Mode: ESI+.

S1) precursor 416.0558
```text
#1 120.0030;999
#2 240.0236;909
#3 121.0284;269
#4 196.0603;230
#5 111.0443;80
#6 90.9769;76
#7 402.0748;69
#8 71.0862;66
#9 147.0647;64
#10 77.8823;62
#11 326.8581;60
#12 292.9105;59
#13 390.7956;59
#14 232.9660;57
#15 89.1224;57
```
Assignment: Neutral losses: C6H8O6 to 240.0236. Small ions: 111.0443 C6H7O2+. Tentative formulas, best first: C17H19ClNO7S+, score 0.13. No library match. Elutes at 65 s.

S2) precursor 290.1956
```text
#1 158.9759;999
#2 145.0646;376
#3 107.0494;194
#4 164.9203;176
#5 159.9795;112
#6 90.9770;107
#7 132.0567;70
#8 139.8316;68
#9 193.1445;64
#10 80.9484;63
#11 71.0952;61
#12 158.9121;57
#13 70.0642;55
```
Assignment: Ion formula probably C14H28NO5+. This ion alone may not settle the call. Much of the strong signal is not assigned to this ion. Elutes at 178 s.

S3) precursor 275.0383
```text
#1 158.9760;999 <C7H5Cl2+ (loss of C9H8)>
#2 160.9730;380
#3 129.0697;293 <C10H9+ (loss of C6H4Cl2)>
#4 91.0546;165 <C7H7+ (loss of C9H6Cl2)>
#5 80.9484;162
#6 90.9770;124
#7 275.0382;123 <C16H13Cl2+ precursor>
#8 159.9796;99
#9 239.1633;77
#10 211.1691;54
#11 246.9432;46
```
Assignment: Ion formula probably C16H13Cl2+. Elutes at 234 s.

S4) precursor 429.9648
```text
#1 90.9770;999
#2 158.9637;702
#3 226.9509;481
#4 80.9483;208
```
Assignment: Reads as inorganic or metal-containing ion. Elutes at 270 s.

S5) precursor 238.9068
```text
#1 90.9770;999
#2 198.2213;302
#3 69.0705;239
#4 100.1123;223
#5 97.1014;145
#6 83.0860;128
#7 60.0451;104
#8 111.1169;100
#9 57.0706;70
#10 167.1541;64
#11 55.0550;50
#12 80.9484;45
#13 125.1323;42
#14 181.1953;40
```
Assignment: Formula: undetermined. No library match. Elutes at 409 s.

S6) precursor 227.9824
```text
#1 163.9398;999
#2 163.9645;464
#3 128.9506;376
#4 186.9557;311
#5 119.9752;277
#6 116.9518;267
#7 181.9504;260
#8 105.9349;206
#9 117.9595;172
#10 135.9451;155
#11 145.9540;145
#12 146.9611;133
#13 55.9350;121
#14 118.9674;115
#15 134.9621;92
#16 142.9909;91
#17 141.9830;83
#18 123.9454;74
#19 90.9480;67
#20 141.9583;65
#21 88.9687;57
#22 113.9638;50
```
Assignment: Reads as inorganic or metal-containing ion. Elutes at 512 s.

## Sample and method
Sample origin: Homo sapiens
MS platform: Q Exactive
Study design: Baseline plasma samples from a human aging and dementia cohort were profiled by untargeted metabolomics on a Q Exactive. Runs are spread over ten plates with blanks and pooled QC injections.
This injection: material: blood plasma
Study: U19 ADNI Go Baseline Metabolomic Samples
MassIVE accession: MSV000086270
